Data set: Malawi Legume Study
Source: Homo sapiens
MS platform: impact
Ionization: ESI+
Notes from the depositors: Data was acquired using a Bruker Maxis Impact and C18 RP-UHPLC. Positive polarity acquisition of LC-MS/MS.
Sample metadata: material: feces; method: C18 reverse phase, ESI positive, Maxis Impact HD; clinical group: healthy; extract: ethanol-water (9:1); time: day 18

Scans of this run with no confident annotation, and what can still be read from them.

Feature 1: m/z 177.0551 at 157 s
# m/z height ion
90.0143 97
97.9928 138
117.0374 104
134.9413 97
145.0281 868 C9H5O2+
145.9818 85
158.9924 97
164.9453 82
167.0491 101
177.0540 1000 precursor
Interpretation: Best ion formula, uncertain: C10H9O3+. Possibly formed in the source.

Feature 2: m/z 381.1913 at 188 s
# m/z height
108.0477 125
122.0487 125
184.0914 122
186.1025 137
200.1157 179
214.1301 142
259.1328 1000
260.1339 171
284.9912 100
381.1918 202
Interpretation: Best ion formula, uncertain: C20H29O7+.

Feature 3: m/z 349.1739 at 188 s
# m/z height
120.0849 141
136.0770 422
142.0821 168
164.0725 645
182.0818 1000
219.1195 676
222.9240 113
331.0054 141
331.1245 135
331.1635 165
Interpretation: Precursor loses H2O to 331.1635.

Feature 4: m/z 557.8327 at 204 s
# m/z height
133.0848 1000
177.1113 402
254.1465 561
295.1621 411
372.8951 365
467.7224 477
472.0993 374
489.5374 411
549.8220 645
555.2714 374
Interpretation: No confident match or formula.

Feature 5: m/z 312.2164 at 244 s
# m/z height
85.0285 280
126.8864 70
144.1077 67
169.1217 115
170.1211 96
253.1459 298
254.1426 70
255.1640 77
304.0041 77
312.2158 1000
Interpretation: Best ion formula, uncertain: C17H30NO4+.

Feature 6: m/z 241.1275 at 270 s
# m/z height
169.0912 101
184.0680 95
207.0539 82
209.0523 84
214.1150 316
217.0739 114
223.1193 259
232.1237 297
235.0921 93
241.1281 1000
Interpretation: No confident match or formula.

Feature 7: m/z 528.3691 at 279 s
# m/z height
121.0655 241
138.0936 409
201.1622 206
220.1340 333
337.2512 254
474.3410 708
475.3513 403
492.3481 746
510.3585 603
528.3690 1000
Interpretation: Ion C32H50NO5+, likely [M+H]+ of C32H49NO5; structure open.

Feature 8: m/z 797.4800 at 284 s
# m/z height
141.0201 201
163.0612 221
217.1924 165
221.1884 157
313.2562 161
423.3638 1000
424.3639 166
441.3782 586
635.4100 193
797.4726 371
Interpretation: No annotation.
